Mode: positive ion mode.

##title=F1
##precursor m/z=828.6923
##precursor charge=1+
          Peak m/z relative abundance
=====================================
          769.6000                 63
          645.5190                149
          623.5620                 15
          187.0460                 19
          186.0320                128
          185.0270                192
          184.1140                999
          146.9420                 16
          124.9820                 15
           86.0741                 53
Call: Ion formula probably C47H95N3O6P+. Another ion of the same compound would help confirm this. Retention 1788 s.

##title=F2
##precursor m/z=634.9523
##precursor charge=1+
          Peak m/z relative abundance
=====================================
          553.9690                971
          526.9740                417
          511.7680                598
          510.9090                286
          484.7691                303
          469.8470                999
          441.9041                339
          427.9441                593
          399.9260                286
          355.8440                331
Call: Likely inorganic or metal-containing ion. Estimated probability 0.65. Retention 1788 s.

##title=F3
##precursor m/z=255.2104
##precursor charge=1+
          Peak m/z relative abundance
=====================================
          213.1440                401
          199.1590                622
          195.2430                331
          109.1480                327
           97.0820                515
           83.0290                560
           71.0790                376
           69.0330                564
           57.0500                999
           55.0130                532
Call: No annotation. Retention 1789 s.

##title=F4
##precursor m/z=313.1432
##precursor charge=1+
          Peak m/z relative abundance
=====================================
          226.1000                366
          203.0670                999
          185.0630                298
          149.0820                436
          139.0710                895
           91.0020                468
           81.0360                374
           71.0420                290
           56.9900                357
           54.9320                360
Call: Not annotated. Retention 1790 s.

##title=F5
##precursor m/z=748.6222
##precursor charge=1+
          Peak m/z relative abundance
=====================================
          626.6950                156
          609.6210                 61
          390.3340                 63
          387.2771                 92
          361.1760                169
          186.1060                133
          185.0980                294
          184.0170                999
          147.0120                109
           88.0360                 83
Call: Ion formula C42H87NO7P+; adduct and structure open. A better scan would help confirm this. Retention 1790 s.

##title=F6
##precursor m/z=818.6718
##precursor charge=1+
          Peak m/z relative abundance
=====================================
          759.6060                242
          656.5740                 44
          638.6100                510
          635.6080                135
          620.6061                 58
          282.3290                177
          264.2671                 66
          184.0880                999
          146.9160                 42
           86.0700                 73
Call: Ion formula probably C46H92NO10+. Retention 1791 s.

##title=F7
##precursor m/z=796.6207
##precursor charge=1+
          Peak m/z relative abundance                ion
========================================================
          738.6151                288 C44H85NO5P+ loss of C2H2O2
          737.6710                 19
          614.5500                 70 C40H72NO3+ loss of C6H15O4P
          592.6461                 82
          591.6010                 13
          185.0730                118
          184.0031                999
          146.9180                 49
          125.0490                 16
           71.0390                 21
Call: Ion formula probably C46H87NO7P+. Estimated probability 0.72. Retention 1791 s.

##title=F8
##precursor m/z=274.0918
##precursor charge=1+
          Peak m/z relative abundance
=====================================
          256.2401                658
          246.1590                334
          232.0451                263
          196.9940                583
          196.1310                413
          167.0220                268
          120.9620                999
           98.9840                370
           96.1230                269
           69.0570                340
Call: Precursor loses C3H6 to 232.0451. Retention 1795 s.

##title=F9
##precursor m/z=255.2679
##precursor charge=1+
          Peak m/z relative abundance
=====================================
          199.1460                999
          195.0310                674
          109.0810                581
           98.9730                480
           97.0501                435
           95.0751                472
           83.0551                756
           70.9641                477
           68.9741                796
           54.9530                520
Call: No confident match or formula. Retention 1796 s.

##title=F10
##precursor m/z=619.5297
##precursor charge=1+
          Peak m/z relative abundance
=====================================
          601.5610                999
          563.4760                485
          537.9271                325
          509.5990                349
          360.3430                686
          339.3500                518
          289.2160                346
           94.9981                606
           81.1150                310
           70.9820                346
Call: Ion formula probably C39H71O5+. Another ion of the same compound would help confirm this. Retention 1796 s.

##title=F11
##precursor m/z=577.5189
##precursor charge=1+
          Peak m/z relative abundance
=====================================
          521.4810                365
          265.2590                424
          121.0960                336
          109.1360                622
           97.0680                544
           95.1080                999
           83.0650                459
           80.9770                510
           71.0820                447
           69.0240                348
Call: Ion formula probably C37H69O4+. Retention 1797 s.

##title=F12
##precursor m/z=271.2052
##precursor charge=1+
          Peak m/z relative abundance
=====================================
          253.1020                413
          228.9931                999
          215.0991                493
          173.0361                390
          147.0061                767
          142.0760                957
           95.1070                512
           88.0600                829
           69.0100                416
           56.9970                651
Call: Unassigned. Retention 1797 s.

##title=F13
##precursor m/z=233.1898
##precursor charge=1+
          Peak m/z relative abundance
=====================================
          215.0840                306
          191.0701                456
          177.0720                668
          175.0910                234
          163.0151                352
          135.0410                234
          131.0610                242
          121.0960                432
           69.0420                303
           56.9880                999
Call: Unknown. Retention 1798 s.

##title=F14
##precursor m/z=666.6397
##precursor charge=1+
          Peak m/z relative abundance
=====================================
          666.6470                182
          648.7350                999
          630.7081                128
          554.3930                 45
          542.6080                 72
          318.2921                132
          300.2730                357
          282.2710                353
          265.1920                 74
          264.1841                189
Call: Ion formula probably C42H84NO4+. Some main peaks are unassigned, so the spectrum may be mixed. Retention 1799 s.

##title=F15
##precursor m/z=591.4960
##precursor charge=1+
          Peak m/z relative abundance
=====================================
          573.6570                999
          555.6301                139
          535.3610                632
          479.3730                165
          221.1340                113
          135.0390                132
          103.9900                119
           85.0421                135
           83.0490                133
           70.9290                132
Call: Ion formula probably C35H68NaO5+. Another ion of the same compound would help confirm this. Retention 1799 s.

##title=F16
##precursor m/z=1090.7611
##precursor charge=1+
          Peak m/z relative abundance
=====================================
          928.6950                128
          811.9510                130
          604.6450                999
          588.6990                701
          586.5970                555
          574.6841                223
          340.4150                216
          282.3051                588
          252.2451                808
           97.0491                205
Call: Ion formula probably C58H108NO17+. Another ion of the same compound would help confirm this. Some main peaks are unassigned, so the spectrum may be mixed. Retention 1800 s.

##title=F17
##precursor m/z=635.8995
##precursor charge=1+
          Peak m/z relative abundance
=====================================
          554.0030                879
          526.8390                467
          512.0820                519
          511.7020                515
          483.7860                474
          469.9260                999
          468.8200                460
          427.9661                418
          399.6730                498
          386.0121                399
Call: Likely inorganic or metal-containing ion. Estimated probability 0.65. Retention 1800 s.

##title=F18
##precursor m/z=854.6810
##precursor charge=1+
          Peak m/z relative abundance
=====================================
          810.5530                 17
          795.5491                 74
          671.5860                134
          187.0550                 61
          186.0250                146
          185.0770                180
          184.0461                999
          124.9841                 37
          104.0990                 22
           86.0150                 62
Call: Ion formula probably C49H94N2O7P+. What was isolated is the M+1 isotope of that ion. Retention 1801 s.

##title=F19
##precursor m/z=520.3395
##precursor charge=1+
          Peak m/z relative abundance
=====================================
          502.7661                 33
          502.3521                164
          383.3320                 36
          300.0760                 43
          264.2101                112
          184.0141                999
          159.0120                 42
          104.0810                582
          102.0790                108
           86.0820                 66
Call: Ion formula C26H51NO7P+; adduct and structure open. A better scan would help confirm this. Retention 1802 s.

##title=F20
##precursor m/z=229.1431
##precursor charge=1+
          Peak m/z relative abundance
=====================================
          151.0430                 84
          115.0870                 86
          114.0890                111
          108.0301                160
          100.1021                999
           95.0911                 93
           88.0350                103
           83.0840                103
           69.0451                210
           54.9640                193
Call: Precursor loses C6H10O4 to 83.0840. Retention 1802 s.

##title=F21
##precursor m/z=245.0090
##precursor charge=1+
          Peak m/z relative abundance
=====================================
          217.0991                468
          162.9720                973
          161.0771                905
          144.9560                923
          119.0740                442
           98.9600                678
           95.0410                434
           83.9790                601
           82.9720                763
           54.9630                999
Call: Unassigned. Retention 1803 s.

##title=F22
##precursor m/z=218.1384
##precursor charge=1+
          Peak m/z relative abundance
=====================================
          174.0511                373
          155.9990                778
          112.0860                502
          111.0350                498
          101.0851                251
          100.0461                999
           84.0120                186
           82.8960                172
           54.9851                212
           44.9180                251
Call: Ion formula probably C10H20NO4+. A better scan would help confirm this. Some main peaks are unassigned, so the spectrum may be mixed. Retention 1803 s.

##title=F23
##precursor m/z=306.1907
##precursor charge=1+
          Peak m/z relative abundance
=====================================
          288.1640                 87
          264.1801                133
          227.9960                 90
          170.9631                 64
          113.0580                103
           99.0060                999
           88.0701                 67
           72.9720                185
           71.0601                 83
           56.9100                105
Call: Precursor loses C2H2O to 264.1801. Retention 1804 s.

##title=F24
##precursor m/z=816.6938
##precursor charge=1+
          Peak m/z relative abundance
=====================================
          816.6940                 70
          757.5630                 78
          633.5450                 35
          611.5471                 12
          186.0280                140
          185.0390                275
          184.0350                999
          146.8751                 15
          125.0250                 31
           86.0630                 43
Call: Ion formula probably C46H95N3O6P+. Another ion of the same compound would help confirm this. Retention 1805 s.

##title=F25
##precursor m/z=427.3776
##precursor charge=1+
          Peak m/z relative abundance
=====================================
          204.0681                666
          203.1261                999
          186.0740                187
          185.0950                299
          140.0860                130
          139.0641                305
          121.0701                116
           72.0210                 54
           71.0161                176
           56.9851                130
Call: Ion formula C26H51O4+; adduct and structure open. A better scan would help confirm this. Some main peaks are unassigned, so the spectrum may be mixed. Retention 1806 s.

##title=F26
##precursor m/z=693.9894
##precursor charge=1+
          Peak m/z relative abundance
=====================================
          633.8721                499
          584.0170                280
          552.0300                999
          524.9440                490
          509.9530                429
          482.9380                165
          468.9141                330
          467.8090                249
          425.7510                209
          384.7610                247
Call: Likely inorganic or metal-containing ion. Estimated probability 0.65. Retention 1806 s.

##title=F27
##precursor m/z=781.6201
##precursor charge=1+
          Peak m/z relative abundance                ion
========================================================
          781.6171                362 C43H87N2NaO6P+ precursor
          722.5920                554
          598.5190                999
          576.5500                235         C41H70N+
          362.2380                119
          361.2460                123
          185.1340                124
          184.0611                966
          146.9350                405
           86.0981                181
Call: A weak lead: SM 38:1;O2, C43H87N2O6P, [M+Na]+. Estimated probability 0.57. Retention 1809 s.

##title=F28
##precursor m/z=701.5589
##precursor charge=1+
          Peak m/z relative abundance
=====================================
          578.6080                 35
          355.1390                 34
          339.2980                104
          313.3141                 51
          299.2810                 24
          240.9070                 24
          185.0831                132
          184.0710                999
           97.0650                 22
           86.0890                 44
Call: Ion formula probably C39H78N2O6P+. Some main peaks are unassigned, so the spectrum may be mixed. Retention 1809 s.

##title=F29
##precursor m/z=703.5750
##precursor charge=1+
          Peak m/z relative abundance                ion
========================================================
          393.3020                 25
          392.3440                 20
          314.2581                117
          313.2950                126
          186.0730                 94
          185.0360                194        C8H10O3P+
          184.0641                999
          125.0450                 16
          104.0620                 13
           86.0990                 40
Call: Ion formula probably C39H80N2O6P+. Estimated probability 0.71. Retention 1809 s.

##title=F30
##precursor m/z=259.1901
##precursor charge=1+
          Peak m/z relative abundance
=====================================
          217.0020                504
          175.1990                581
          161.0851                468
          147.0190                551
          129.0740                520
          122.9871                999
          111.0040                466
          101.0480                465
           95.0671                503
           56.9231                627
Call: Unassigned. Retention 1810 s.

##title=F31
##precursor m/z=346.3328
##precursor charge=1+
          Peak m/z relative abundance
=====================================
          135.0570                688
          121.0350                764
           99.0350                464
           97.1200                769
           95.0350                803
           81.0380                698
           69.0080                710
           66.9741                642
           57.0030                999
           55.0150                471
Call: No confident match or formula. Retention 1811 s.

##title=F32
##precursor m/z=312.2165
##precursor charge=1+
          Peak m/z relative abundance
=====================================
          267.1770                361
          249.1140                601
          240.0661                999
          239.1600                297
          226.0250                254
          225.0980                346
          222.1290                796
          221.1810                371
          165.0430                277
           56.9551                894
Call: Ion formula probably C17H30NO4+. Some main peaks are unassigned, so the spectrum may be mixed. Retention 1811 s.

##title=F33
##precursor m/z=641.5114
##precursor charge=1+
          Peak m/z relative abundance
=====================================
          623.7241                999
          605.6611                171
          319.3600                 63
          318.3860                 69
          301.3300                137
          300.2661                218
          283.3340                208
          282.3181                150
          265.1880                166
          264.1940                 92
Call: Ion formula probably C39H70NaO5+. Another ion of the same compound would help confirm this. Retention 1811 s.

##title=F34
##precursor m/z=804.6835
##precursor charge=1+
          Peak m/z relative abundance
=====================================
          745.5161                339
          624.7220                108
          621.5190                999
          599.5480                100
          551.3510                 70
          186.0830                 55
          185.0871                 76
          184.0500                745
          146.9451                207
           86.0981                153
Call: Ion formula probably C46H95NO7P+. Retention 1811 s.

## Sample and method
Source: Homo sapiens
Instrument: Orbitrap Eclipse
Study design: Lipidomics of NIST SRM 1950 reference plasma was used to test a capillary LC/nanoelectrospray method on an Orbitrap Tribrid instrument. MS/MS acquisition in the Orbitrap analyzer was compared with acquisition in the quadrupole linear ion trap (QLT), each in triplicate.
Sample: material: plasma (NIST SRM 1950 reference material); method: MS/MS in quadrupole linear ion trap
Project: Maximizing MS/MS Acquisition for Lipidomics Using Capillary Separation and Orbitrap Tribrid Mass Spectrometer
